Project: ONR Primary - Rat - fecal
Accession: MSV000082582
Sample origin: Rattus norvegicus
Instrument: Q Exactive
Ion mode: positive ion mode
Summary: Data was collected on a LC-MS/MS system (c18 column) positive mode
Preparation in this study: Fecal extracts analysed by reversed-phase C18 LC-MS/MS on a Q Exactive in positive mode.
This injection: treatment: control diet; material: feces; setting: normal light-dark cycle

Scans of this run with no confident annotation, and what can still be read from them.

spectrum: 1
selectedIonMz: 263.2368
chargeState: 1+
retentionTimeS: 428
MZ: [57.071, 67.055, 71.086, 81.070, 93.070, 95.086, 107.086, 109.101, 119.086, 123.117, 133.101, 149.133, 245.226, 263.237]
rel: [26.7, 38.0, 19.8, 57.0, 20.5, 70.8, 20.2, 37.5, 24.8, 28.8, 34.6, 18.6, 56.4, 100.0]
assignment: ["C4H9+", "C5H7+", "C5H11+", "C6H9+", "C7H9+", "C7H11+", "C8H11+", "C8H13+", "C9H11+", "C9H15+", "C10H13+", "C11H17+", "C18H29+ (loss of H2O)", "C18H31O+ precursor"]
ID: Ion formula C18H31O+; adduct and structure open.

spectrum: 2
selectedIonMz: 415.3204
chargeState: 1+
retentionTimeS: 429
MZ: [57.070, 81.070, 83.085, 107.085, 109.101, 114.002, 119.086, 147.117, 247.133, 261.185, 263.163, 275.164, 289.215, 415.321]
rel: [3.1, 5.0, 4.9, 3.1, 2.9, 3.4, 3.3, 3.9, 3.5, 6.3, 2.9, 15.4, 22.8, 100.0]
assignment: ["C4H9+", "C6H9+", "C6H11+", "C8H11+", "C8H13+", null, "C9H11+", "C11H15+", "C15H19O3+", "C17H25O2+", null, "C17H23O3+", null, "C27H43O3+ precursor"]
ID: Ion formula C27H43O3+; adduct and structure open.
Possible structures for C27H42O3 [M+H]+ (probability): CCCCCCC(C)(C)c1cc2c(c3c1CCCO3)C1CC(O)CCC1C(C)(C)O2, p=0.06; CCCCCCC(C)(C)c1cc(OC(C)C)c2c(c1)OC(C)(C)C1CCC(=O)CC21, p=0.06; C=C(CCC(C)C1CCC2=C3OC(=O)C4CC(O)CCC4(C)C3CCC21C)C(C)C, p=0.05; other, p=0.83

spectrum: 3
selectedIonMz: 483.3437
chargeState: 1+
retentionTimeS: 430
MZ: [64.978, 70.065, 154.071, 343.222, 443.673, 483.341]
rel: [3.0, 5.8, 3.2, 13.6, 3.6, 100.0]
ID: Formula candidates: C26H47N2O6+, score 0.09. By mass alone: 70.065 C4H8N+. Commonly read as 70.065 (proline immonium), though other structures fit.

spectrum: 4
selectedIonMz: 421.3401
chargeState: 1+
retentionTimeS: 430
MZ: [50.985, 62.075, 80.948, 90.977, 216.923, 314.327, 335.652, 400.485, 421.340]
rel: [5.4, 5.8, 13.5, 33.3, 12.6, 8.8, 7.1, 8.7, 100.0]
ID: Ion formula C23H46N2NaO3+; adduct and structure open. Another ion of the same compound would help confirm this.

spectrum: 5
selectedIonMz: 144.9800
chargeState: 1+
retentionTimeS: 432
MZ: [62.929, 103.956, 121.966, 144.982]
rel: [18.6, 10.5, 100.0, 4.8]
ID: Likely inorganic or metal-containing ion. A better scan would help confirm this.

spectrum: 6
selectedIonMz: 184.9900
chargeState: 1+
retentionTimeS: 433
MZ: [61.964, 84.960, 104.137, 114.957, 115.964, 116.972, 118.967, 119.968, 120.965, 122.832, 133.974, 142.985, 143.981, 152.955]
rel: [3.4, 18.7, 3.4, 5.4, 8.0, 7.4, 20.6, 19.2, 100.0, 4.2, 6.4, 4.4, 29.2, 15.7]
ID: Likely inorganic or metal-containing ion.

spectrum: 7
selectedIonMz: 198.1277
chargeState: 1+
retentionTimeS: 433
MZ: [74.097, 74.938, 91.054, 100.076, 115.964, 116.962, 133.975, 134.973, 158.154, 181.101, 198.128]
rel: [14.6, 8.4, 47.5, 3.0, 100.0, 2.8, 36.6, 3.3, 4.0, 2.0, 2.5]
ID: Ion formula C14H16N+; adduct and structure open. Much of the strong signal is not assigned to this ion.

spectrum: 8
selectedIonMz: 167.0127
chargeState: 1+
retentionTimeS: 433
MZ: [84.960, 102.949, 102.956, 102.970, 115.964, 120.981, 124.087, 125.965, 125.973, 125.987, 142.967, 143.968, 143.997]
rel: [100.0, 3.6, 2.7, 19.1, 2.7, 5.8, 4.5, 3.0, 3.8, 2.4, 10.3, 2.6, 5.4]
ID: Likely inorganic or metal-containing ion.

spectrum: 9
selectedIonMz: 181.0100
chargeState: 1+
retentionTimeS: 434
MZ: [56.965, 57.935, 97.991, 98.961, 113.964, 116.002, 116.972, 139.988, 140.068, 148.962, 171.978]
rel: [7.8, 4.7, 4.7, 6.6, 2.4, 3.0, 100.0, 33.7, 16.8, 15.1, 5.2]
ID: Likely inorganic or metal-containing ion.

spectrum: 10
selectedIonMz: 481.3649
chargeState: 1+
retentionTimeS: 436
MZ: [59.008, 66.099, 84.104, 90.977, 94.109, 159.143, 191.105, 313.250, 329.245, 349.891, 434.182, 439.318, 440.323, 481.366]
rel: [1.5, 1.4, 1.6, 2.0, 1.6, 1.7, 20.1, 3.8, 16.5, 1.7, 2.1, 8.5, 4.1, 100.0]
assignment: [null, null, null, null, null, null, "C10H16NaO2+", "C20H34NaO+", "C20H34NaO2+", null, null, "C27H44NaO3+ (loss of C3H6)", null, "C30H50NaO3+ precursor"]
ID: Tentative composition C30H50NaO3+.

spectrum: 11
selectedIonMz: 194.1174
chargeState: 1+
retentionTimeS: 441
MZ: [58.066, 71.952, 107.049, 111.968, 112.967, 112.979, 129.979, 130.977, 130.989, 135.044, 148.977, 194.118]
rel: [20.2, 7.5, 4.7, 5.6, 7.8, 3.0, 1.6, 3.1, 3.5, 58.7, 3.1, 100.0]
assignment: ["C3H8N+", null, "C7H7O+ (loss of C4H9NO)", null, null, null, null, null, null, "C8H7O2+ (loss of C3H9N)", null, "C11H16NO2+ precursor"]
ID: Ion C11H16NO2+, likely [M]+ of C11H16NO2; structure open.
Possible structures for C11H16NO2 [M]+ (probability): (4-carboxyphenyl)methyl-trimethylazanium, C[N+](C)(C)Cc1ccc(C(=O)O)cc1, p=0.48; (3-carboxyphenyl)methyl-trimethylazanium, C[N+](C)(C)Cc1cccc(C(=O)O)c1, p=0.03; other, p=0.49

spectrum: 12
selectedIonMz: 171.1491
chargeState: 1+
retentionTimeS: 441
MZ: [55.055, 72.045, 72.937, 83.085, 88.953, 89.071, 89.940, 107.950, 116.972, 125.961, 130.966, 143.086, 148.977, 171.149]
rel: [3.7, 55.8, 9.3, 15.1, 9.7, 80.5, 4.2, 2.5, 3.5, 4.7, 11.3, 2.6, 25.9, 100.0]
assignment: ["C4H7+", "C3H6NO+ (loss of C6H13N)", null, "C6H11+ (loss of C3H8N2O)", null, "C3H9N2O+ (loss of C6H10)", null, null, null, null, null, null, null, "C9H19N2O+ precursor"]
ID: Tentatively 3-Cyclohexyl-1,1-dimethylurea, CN(C)C(=O)NC1CCCCC1 (C9H18N2O, [M+H]+).
Possible structures for C9H18N2O [M+H]+ (probability): 3-Cyclohexyl-1,1-dimethylurea, CN(C)C(=O)NC1CCCCC1, p=0.58; other, p=0.42

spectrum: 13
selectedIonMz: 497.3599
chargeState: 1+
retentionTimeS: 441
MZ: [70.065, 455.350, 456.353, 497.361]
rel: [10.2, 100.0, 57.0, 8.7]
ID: Losses from the precursor: C2H2O to 455.350. By mass alone: 70.065 C4H8N+.

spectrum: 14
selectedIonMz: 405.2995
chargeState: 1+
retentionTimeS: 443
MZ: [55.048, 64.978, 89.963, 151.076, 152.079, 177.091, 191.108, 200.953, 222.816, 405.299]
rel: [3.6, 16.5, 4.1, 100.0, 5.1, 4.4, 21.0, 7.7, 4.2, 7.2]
assignment: [null, null, null, "C9H11O2+", null, "C11H13O2+", "C12H15O2+", null, null, "C25H41O4+ precursor"]
ID: Tentatively 11'-Carboxy-gamma-chromanol, Cc1c(O)cc2c(c1C)OC(C)(CCCC(C)CCCC(C)CCC(=O)O)CC2 or a related isomer (C25H40O4, [M+H]+).
Possible structures for C25H40O4 [M+H]+ (probability): 11'-Carboxy-gamma-chromanol, Cc1c(O)cc2c(c1C)OC(C)(CCCC(C)CCCC(C)CCC(=O)O)CC2, p=0.69; other, p=0.31

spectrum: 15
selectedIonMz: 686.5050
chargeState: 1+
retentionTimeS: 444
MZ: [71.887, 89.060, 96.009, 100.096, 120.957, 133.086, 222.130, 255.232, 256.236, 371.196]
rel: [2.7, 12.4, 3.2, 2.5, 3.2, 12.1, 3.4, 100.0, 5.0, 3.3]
assignment: [null, "C4H9O2+", null, null, null, "C6H13O3+", null, "C16H31O2+", null, null]
ID: Tentatively CCCCCCCCCCCCCC(=O)OCCOCCOCCOCCOCCOCCOCCOCCOCCOCCO or a related isomer (C34H68O12, [M+NH4]+). Class: Fatty Acyls.
Possible structures for C34H68O12 [M+NH4]+ (probability): CCCCCCCCCCCCCC(=O)OCCOCCOCCOCCOCCOCCOCCOCCOCCOCCO, p=0.62; other, p=0.38

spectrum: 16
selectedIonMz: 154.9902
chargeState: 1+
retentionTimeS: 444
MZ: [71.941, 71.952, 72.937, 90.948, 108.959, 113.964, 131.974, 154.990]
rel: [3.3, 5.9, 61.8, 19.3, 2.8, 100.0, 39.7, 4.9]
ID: Likely inorganic or metal-containing ion.

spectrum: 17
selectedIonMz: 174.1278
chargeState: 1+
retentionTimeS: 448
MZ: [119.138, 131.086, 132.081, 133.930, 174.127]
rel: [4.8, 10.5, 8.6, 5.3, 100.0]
assignment: [null, "C10H11+ (loss of C2H5N)", "C9H10N+ (loss of C3H6)", null, "C12H16N+ precursor"]
ID: Tentatively MPTP, CN1CC=C(c2ccccc2)CC1 (C12H15N, [M+H]+).
Possible structures (probability): MPTP, CN1CC=C(c2ccccc2)CC1 as [M+H]+, p=0.51; 2,5-dimethyl-3-phenylpyrrolidin-3-ol, CC1CC(O)(c2ccccc2)C(C)N1 as [M+H-H2O]+, p=0.06; 1,3,4,7-tetramethyl-1H-isoindole, CC1=NC(C)c2c(C)ccc(C)c21 as [M+H]+, p=0.05; other, p=0.38

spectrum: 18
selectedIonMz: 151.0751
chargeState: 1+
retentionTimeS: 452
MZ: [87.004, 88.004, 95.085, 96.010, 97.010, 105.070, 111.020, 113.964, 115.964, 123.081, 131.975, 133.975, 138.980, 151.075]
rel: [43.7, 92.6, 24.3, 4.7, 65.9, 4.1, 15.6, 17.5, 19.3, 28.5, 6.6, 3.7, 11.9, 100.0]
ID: Ion formula C9H11O2+; adduct and structure open. A better scan would help confirm this. Much of the strong signal is not assigned to this ion.

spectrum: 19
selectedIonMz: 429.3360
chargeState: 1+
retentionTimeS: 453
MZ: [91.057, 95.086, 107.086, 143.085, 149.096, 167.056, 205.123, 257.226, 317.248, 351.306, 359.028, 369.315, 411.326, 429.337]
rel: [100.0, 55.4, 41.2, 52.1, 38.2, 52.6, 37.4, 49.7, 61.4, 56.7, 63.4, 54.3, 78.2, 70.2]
assignment: [null, "C7H11+", "C8H11+", "C11H11+", "C10H13O+", null, "C13H17O2+", "C19H29+", "C21H33O2+", "C26H39+ (loss of C2H6O3)", null, "C26H41O+ (loss of C2H4O2)", "C28H43O2+ (loss of H2O)", "C28H45O3+ precursor"]
ID: Ion formula C28H45O3+; adduct and structure open.

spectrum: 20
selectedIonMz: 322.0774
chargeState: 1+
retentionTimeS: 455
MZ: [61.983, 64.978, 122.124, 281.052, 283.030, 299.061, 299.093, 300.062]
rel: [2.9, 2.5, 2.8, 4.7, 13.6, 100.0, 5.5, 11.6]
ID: Likely siloxane background ion.

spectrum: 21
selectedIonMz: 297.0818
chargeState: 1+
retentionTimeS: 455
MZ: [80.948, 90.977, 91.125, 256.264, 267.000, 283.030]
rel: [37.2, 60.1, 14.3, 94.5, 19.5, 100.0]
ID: Likely metal adduct ion. A better scan would help confirm this.

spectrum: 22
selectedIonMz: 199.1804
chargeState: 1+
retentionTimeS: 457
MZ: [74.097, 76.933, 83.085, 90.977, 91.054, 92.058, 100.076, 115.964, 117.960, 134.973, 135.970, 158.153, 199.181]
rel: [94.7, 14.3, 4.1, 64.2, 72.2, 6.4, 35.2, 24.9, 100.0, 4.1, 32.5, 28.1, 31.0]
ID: Ion C11H23N2O+, likely [M+H]+ of C11H22N2O; structure open.

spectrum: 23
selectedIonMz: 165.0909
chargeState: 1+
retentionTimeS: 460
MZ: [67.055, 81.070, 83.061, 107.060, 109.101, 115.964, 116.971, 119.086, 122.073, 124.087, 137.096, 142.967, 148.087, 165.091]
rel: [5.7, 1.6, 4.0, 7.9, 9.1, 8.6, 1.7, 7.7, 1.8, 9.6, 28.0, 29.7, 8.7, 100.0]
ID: Ion C10H13O2+, likely [M+H]+ of C10H12O2; structure open.

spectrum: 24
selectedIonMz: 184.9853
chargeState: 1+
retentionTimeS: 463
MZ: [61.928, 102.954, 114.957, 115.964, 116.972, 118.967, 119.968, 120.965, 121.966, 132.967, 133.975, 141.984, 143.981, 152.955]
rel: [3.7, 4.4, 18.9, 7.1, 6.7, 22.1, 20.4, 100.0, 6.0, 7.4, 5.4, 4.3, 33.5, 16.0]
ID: Likely inorganic or metal-containing ion.

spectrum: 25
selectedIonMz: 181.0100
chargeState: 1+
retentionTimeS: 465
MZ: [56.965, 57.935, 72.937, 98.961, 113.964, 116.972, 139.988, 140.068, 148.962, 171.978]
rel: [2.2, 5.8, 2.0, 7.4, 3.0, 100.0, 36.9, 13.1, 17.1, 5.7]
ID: Likely inorganic or metal-containing ion.

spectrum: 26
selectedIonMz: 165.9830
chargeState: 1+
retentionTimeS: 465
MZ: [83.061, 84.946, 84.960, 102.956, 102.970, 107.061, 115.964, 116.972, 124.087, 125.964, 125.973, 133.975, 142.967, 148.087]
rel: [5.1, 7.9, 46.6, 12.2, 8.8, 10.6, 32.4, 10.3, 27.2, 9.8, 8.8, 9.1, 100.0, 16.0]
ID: Likely inorganic or metal-containing ion.

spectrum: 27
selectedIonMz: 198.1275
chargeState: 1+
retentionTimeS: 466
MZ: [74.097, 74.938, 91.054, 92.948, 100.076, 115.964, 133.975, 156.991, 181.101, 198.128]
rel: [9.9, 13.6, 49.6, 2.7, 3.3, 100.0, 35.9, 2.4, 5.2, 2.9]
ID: Ion formula C14H16N+; adduct and structure open. Much of the strong signal is not assigned to this ion.

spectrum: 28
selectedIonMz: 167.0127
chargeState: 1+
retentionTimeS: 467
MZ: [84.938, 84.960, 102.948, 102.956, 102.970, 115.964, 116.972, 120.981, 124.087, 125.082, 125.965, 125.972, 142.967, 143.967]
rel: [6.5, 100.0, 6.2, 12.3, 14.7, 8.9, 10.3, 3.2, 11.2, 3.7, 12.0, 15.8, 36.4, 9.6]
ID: Likely inorganic or metal-containing ion.

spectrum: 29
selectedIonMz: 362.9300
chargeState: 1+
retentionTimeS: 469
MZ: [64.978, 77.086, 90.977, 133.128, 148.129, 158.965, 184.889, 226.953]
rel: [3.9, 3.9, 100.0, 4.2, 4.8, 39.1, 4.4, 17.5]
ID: Likely inorganic or metal-containing ion.
